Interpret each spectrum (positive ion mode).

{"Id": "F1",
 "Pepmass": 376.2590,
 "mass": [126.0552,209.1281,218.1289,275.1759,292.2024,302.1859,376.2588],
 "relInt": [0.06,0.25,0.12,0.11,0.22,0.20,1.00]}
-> [M+H]+ of C21H33N3O3; best candidate, uncertain: CC(C)(C)C(=O)Nc1cc(NC(=O)C(C)(C)C)cc(NC(=O)C(C)(C)C)c1. Class: Benzene and substituted derivatives. Eluted at 10.0 min.
Peak assignments: 126.0552: C6H8NO2+; 209.1281: C11H17N2O2+ (loss of C10H17NO); 218.1289: C12H16N3O+ (loss of C9H18O2); 275.1759: C16H23N2O2+ (loss of C5H11NO); 292.2024: C16H26N3O2+ (loss of C5H8O); 302.1859: C17H24N3O2+ (loss of C4H10O); 376.2588: precursor
Possible structures for C21H33N3O3 [M+H]+ (probability): CC(C)(C)C(=O)Nc1cc(NC(=O)C(C)(C)C)cc(NC(=O)C(C)(C)C)c1 68%; other 32%

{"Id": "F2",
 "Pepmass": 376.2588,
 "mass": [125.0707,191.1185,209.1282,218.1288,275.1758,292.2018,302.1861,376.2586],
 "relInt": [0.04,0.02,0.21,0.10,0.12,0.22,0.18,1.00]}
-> [M+H]+ of C21H33N3O3; best candidate, uncertain: CC(C)(C)C(=O)Nc1cc(NC(=O)C(C)(C)C)cc(NC(=O)C(C)(C)C)c1. Class: Benzene and substituted derivatives. Eluted at 10.4 min.
Peak assignments: 125.0707: C6H9N2O+; 191.1185: C11H15N2O+ (loss of C10H19NO2); 209.1282: C11H17N2O2+ (loss of C10H17NO); 218.1288: C12H16N3O+ (loss of C9H18O2); 275.1758: C16H23N2O2+ (loss of C5H11NO); 292.2018: C16H26N3O2+ (loss of C5H8O); 302.1861: C17H24N3O2+ (loss of C4H10O); 376.2586: precursor
Possible structures for C21H33N3O3 [M+H]+ (probability): CC(C)(C)C(=O)Nc1cc(NC(=O)C(C)(C)C)cc(NC(=O)C(C)(C)C)c1 69%; other 31%

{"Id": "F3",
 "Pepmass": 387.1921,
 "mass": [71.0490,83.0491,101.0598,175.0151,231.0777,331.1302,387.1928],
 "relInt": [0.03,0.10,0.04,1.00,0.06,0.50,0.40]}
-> Ion formula probably C21H27N2O5+. Eluted at 10.9 min.

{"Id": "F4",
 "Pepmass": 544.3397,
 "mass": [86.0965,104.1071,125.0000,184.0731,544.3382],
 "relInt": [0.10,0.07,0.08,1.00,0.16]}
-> A weak lead: LPC 20:4, C28H50NO7P, [M+H]+. Eluted at 12.1 min.
Peak assignments: 86.0965: C5H12N+; 104.1071: C5H14NO+; 125.0000: C2H6O4P+; 184.0731: C5H15NO4P+; 544.3382: precursor

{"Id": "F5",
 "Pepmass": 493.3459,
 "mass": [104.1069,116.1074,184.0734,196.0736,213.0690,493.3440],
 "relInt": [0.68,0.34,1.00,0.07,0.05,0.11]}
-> Fragments with one fitting formula: 116.1074 C6H14NO+, 104.1069 C5H14NO+. No confident formula. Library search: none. Eluted at 13.0 min.

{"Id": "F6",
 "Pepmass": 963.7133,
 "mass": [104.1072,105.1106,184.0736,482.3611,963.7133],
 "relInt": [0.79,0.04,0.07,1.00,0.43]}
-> Ion formula probably C48H105N2O12P2+. Class: Glycerophospholipids. Eluted at 13.0 min.
Peak assignments: 104.1072: C5H14NO+; 184.0736: C5H15NO4P+; 963.7133: precursor

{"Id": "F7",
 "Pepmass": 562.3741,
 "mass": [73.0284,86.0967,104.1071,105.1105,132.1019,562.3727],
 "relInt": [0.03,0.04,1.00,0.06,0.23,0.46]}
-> Tentatively LDGCC 22:6, CCC=CCC=CCC=CCC=CCC=CCC=CCCC(=O)OCC(O)COC(OCC[N+](C)(C)C)C(=O)[O-] or a related isomer (C32H51NO7, [M+H]+). Class: Glycerolipids. Eluted at 13.2 min.
Peak assignments: 86.0967: C5H12N+; 104.1071: C5H14NO+; 132.1019: C6H14NO2+; 562.3727: precursor
Possible structures for C32H51NO7 [M+H]+ (probability): LDGCC 22:6, CCC=CCC=CCC=CCC=CCC=CCC=CCCC(=O)OCC(O)COC(OCC[N+](C)(C)C)C(=O)[O-] 66%; CCC=CCC=CCC=CCC=CCC=CCC=CCCC(=O)OC(CO)COC(OCC[N+](C)(C)C)C(=O)[O-] (in silico) 3%; other 31%

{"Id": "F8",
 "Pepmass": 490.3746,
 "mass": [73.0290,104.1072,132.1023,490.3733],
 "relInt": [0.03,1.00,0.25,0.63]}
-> [M+H]+ of C26H51NO7; probably LDGCC 16:0, CCCCCCCCCCCCCCCC(=O)OCC(O)COC(OCC[N+](C)(C)C)C(=O)[O-] or a near isomer. Eluted at 13.4 min.
Peak assignments: 104.1072: C5H14NO+; 132.1023: C6H14NO2+; 490.3733: precursor
Possible structures for C26H51NO7 [M+H]+ (probability): LDGCC 16:0, CCCCCCCCCCCCCCCC(=O)OCC(O)COC(OCC[N+](C)(C)C)C(=O)[O-] 84%; other 16%

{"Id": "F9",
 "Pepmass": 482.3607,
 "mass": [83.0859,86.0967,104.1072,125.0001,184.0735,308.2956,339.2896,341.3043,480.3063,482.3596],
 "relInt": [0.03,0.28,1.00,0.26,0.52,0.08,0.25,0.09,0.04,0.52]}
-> Probably LPC O-16:0, C24H52NO6P, as [M+H]+. Eluted at 13.6 min.
Peak assignments: 86.0967: C5H12N+; 104.1072: C5H14NO+; 125.0001: C2H6O4P+; 184.0735: C5H15NO4P+; 339.2896: C21H39O3+ (loss of C3H14NO3P); 341.3043: C21H41O3+ (loss of C3H12NO3P); 482.3596: precursor

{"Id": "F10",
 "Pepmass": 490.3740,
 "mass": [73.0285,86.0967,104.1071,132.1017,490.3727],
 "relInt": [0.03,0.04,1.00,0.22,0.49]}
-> [M+H]+ of C26H51NO7; probably LDGCC 16:0, CCCCCCCCCCCCCCCC(=O)OCC(O)COC(OCC[N+](C)(C)C)C(=O)[O-] or a near isomer. Eluted at 13.9 min.
Peak assignments: 86.0967: C5H12N+; 104.1071: C5H14NO+; 132.1017: C6H14NO2+; 490.3727: precursor
Possible structures for C26H51NO7 [M+H]+ (probability): LDGCC 16:0, CCCCCCCCCCCCCCCC(=O)OCC(O)COC(OCC[N+](C)(C)C)C(=O)[O-] 84%; other 16%

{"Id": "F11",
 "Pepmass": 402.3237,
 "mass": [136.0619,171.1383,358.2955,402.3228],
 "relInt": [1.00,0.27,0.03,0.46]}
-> Ion C23H40N5O+, likely [M+H]+ of C23H39N5O; structure open. A better scan would help confirm this. Eluted at 15.7 min.
Peak assignments: 136.0619: C5H6N5+; 402.3228: precursor
Possible structures for C23H39N5O [M+H]+ (probability): CCCCCCCCCCCCCCCCCC(=O)Nc1ncnc2nc[nH]c12 (in silico) 17%; other 83%

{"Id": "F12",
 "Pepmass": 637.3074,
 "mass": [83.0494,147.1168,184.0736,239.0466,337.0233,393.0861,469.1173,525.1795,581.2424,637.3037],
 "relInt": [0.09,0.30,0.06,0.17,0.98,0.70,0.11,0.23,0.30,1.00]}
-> [M+H]+ of C33H50O8P2; best candidate, uncertain: CC(C)(C)c1ccc(OP2(=O)OCC3(CO2)COP(=O)(Oc2ccc(C(C)(C)C)cc2C(C)(C)C)OC3)c(C(C)(C)C)c1. Eluted at 16.5 min.
Peak assignments: 83.0494: C5H7O+; 147.1168: C11H15+; 239.0466: C11H12O4P+; 337.0233: C11H15O8P2+; 393.0861: C15H23O8P2+; 469.1173: C21H27O8P2+ (loss of C12H24); 525.1795: C25H35O8P2+ (loss of C8H16); 581.2424: C29H43O8P2+ (loss of C4H8); 637.3037: precursor
Possible structures for C33H50O8P2 [M+H]+ (probability): CC(C)(C)c1ccc(OP2(=O)OCC3(CO2)COP(=O)(Oc2ccc(C(C)(C)C)cc2C(C)(C)C)OC3)c(C(C)(C)C)c1 63%; other 37%

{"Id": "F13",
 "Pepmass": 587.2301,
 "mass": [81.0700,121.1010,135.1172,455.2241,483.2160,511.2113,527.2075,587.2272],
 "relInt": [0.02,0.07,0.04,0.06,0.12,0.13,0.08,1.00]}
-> Ion formula probably C35H31N4O5+. A better scan would help confirm this. Eluted at 17.0 min.
Peak assignments: 81.0700: C6H9+; 121.1010: C9H13+; 135.1172: C10H15+; 511.2113: C33H27N4O2+ (loss of C2H4O3); 527.2075: C33H27N4O3+ (loss of C2H4O2); 587.2272: precursor
Possible structures for C35H30N4O5 [M+H]+ (probability): C=CC1=C(C)c2cc3[nH]c(c(C=CC(=O)O)c3C)c3c4nc(cc5[nH]c(cc1n2)c(C)c5C=C)C(C)=C4C(=O)C3C(=O)OC 20%; other 80%

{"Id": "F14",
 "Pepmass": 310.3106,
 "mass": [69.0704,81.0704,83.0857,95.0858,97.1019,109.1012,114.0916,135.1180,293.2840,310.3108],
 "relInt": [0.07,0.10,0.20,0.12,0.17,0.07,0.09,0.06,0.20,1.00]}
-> A weak lead: FA 20:1 amide, C20H39NO, [M+H]+. Eluted at 17.3 min.
Peak assignments: 69.0704: C5H9+; 81.0704: C6H9+; 83.0857: C6H11+; 95.0858: C7H11+; 97.1019: C7H13+; 109.1012: C8H13+; 114.0916: C6H12NO+ (loss of C14H28); 293.2840: C20H37O+ (loss of NH3); 310.3108: precursor

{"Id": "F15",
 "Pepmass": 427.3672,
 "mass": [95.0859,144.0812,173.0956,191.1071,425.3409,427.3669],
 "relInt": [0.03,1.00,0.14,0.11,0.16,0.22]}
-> [M+H]+ of C28H46N2O; probably Tryptamide 426.4, CCCCCCCCCCCCCCCCCC(=O)NCCc1c[nH]c2ccccc12 or a near isomer. Class: Indoles and derivatives. Eluted at 17.5 min.
Peak assignments: 144.0812: C10H10N+; 173.0956: C12H13O+; 427.3669: precursor
Possible structures for C28H46N2O [M+H]+ (probability): Tryptamide 426.4, CCCCCCCCCCCCCCCCCC(=O)NCCc1c[nH]c2ccccc12 47%; CCCCCCCCC=CCCCCCCCCNCCc1c[nH]c2ccc(O)cc12 10%; other 43%

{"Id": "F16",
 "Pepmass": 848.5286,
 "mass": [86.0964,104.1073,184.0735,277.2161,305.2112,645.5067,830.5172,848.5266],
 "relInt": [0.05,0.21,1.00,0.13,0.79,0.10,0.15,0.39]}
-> Neutral losses: H2O to 830.5172. Fragments with one fitting formula: 104.1073 C5H14NO+, 86.0964 C5H12N+. No confident formula. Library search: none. Eluted at 17.6 min.

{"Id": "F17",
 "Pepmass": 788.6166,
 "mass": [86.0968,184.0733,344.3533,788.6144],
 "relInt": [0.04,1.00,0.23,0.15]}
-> Ion C44H87NO8P+, likely [M+H]+ of C44H86NO8P; structure open. Eluted at 17.9 min.
Peak assignments: 184.0733: C5H15NO4P+; 344.3533: C21H46NO2+; 788.6144: precursor

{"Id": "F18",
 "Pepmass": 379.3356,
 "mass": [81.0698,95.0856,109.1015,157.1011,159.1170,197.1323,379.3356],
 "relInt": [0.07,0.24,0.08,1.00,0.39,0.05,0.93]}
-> Ion formula probably C28H43+. Eluted at 18.2 min.
Peak assignments: 81.0698: C6H9+; 95.0856: C7H11+; 109.1015: C8H13+; 157.1011: C12H13+; 159.1170: C12H15+; 197.1323: C15H17+ (loss of C13H26); 379.3356: precursor
Possible structures (probability): Cc1c2c(cc3c1CCC1(C)C3CCC1C(C)CCC(C)C(C)C)CC(O)CC2 as [M+H-H2O]+ 7%; Cc1c2c(cc3c1CCC1(C)C3CCC1C(C)CCC(C)C(C)C)CCC=C2 as [M+H]+ 6%; other 87%

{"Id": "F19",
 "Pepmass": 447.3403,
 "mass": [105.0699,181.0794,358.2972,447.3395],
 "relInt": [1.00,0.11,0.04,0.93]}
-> Ion formula probably C27H47N2OS+. Eluted at 18.3 min.
Peak assignments: 105.0699: C8H9+; 181.0794: C9H13N2S+; 447.3395: precursor

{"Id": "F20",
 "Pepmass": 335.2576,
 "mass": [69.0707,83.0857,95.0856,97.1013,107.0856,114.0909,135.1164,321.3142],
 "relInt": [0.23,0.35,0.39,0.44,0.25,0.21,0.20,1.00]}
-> Ion formula probably C21H35O3+. A better scan would help confirm this. Eluted at 19.2 min.
Peak assignments: 69.0707: C5H9+; 83.0857: C6H11+; 95.0856: C7H11+; 97.1013: C7H13+; 107.0856: C8H11+; 135.1164: C10H15+
Possible structures for C21H34O3 [M+H]+ (probability): CC1CCC(C)(COC(=O)C2C(=O)C3(C)CCC2C3(C)C)C1(C)C 9%; 3-[(Z)-hexadec-7-enyl]-4-methylfuran-2,5-dione, CCCCCCCCC=CCCCCCCC1=C(C)C(=O)OC1=O 7%; 3-[(Z)-hexadec-4-enyl]-4-methylfuran-2,5-dione, CCCCCCCCCCCC=CCCCC1=C(C)C(=O)OC1=O 5%; other 79%

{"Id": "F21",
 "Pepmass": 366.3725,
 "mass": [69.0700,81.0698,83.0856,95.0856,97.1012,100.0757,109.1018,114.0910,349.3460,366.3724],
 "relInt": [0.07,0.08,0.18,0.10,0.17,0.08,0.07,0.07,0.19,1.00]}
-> Ion C24H48NO+, likely [M+H]+ of C24H47NO; structure open. Eluted at 20.1 min.
Peak assignments: 69.0700: C5H9+; 81.0698: C6H9+; 83.0856: C6H11+; 95.0856: C7H11+; 97.1012: C7H13+; 100.0757: C5H10NO+; 109.1018: C8H13+; 114.0910: C6H12NO+; 349.3460: C24H45O+ (loss of NH3); 366.3724: precursor

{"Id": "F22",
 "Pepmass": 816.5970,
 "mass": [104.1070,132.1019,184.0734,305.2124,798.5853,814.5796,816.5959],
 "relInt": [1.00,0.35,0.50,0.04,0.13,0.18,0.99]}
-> Neutral losses: H2O to 798.5853. Fragments with one fitting formula: 104.1070 C5H14NO+. No confident formula. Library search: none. Eluted at 20.3 min.

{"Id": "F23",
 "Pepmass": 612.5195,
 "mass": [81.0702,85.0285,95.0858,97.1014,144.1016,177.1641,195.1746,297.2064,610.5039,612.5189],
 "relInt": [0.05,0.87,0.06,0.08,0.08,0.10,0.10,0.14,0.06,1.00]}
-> Tentative formulas, best first: C36H70NO6+ (score 0.88, explains 96%). If C36H70NO6+: fragment formulas: 297.2064 C17H29O4+, 195.1746 C13H23O+, 177.1641 C13H21+, 97.1014 C7H13+, 95.0858 C7H11+, 85.0285 C4H5O2+, 81.0702 C6H9+. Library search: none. Eluted at 20.4 min.

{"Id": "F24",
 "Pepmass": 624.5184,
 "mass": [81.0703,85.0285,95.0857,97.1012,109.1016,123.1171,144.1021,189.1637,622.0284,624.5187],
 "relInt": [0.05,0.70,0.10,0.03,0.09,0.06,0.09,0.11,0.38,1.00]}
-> Fragments with one fitting formula: 144.1021 C7H14NO2+, 123.1171 C9H15+, 109.1016 C8H13+, 95.0857 C7H11+, 85.0285 C4H5O2+, 81.0703 C6H9+. No confident formula. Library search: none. Eluted at 20.5 min.

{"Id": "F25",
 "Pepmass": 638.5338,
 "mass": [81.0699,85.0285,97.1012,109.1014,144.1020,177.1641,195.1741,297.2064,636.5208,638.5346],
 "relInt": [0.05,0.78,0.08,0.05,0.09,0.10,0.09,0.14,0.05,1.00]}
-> Ion formula probably C38H72NO6+. Eluted at 20.5 min.
Peak assignments: 81.0699: C6H9+; 85.0285: C4H5O2+; 97.1012: C7H13+; 109.1014: C8H13+; 144.1020: C7H14NO2+; 177.1641: C13H21+; 195.1741: C13H23O+; 297.2064: C17H29O4+; 638.5346: precursor
Possible structures for C38H72NO6 [M]+ (probability): CCCCCCCCC=CCCCCCCCC(=O)OCCCCCCCCCCCCC(=O)OC(CC(=O)O)C[N+](C)(C)C (in silico) 10%; other 90%

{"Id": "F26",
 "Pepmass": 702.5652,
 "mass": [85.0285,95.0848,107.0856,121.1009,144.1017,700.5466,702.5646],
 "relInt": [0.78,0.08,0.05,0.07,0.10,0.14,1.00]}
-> Tentative formulas, best first: C43H76NO6+ (score 0.69, explains 100%). If C43H76NO6+: fragment formulas: 121.1009 C9H13+, 107.0856 C8H11+, 95.0848 C7H11+, 85.0285 C4H5O2+. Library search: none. Eluted at 20.6 min.

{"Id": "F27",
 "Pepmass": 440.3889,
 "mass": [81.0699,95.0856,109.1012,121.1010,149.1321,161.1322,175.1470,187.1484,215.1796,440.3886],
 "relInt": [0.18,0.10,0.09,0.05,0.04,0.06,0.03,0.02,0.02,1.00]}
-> Ion formula C30H50NO+; adduct and structure open. A better scan would help confirm this. Eluted at 20.7 min.
Peak assignments: 81.0699: C6H9+; 95.0856: C7H11+; 109.1012: C8H13+; 121.1010: C9H13+; 149.1321: C11H17+; 161.1322: C12H17+; 175.1470: C13H19+; 187.1484: C14H19+; 215.1796: C16H23+; 440.3886: precursor

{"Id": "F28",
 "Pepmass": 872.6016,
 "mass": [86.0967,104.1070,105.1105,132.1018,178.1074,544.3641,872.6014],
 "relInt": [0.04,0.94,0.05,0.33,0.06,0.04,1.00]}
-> Ion formula probably C54H82NO8+. Eluted at 20.7 min.
Peak assignments: 86.0967: C5H12N+; 104.1070: C5H14NO+; 132.1018: C6H14NO2+; 178.1074: C7H16NO4+; 544.3641: C32H50NO6+; 872.6014: precursor

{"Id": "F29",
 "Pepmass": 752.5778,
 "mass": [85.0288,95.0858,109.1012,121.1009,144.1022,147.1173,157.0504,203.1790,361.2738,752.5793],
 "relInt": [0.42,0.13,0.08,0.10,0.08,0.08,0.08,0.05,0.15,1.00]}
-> Fragments with one fitting formula: 147.1173 C11H15+, 144.1022 C7H14NO2+, 121.1009 C9H13+, 109.1012 C8H13+, 95.0858 C7H11+, 85.0288 C4H5O2+. Tentative formulas, best first: C40H83NO9P+ (score 0.39, explains 100%). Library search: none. Eluted at 21.0 min.

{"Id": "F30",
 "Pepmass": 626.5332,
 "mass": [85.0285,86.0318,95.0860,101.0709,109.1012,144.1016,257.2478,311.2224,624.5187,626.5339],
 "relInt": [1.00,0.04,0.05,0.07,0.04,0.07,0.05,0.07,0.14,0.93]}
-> Tentative formulas, best first: C37H72NO6+ (score 0.80, explains 89%). If C37H72NO6+: main product ions: 311.2224 C18H31O4+, 257.2478 C16H33O2+, 109.1012 C8H13+, 95.0860 C7H11+, 85.0285 C4H5O2+. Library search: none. Eluted at 21.0 min.

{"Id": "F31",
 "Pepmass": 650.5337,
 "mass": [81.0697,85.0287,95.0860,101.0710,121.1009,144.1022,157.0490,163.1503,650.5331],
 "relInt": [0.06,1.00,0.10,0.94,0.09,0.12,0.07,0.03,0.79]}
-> Fragments with one fitting formula: 144.1022 C7H14NO2+, 121.1009 C9H13+, 101.0710 C4H9N2O+, 95.0860 C7H11+, 85.0287 C4H5O2+, 81.0697 C6H9+. No confident formula. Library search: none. Eluted at 21.1 min.

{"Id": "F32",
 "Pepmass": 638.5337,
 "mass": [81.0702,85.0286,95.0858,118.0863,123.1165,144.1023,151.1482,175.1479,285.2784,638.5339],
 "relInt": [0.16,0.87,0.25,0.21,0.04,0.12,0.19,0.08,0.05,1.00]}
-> Tentative formulas, best first: C38H72NO6+ (score 0.73, explains 100%). If C38H72NO6+: main product ions: 285.2784 C18H37O2+, 175.1479 C13H19+, 151.1482 C11H19+, 123.1165 C9H15+, 95.0858 C7H11+, 85.0286 C4H5O2+, 81.0702 C6H9+. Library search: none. Eluted at 21.2 min.

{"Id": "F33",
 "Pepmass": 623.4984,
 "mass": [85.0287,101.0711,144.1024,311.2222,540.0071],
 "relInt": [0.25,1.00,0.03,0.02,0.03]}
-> Fragments with one fitting formula: 101.0711 C4H9N2O+, 85.0287 C4H5O2+. Tentative formulas, best first: C36H67N2O6+ (score 0.33, explains 83%). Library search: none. Eluted at 21.2 min.

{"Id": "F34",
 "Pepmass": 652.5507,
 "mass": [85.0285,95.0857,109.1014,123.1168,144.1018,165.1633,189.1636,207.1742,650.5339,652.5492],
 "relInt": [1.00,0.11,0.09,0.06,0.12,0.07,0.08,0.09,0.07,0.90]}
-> Ion C39H74NO6+, likely [M]+ of C39H74NO6; structure open. A better scan would help confirm this. Eluted at 21.3 min.
Peak assignments: 85.0285: C4H5O2+; 95.0857: C7H11+; 109.1014: C8H13+; 123.1168: C9H15+; 144.1018: C7H14NO2+; 165.1633: C12H21+; 189.1636: C14H21+; 207.1742: C14H23O+; 652.5492: precursor

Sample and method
Species: Orbicella faveolata
MS platform: impact II
Preparation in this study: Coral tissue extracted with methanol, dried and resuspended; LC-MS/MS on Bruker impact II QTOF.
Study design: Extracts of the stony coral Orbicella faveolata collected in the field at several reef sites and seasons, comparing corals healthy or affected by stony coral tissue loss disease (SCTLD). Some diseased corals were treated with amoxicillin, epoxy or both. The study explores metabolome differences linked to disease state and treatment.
Time: Fall
Health: SCTLD present
Setting: Sand
Material: coral tissue extract
Study: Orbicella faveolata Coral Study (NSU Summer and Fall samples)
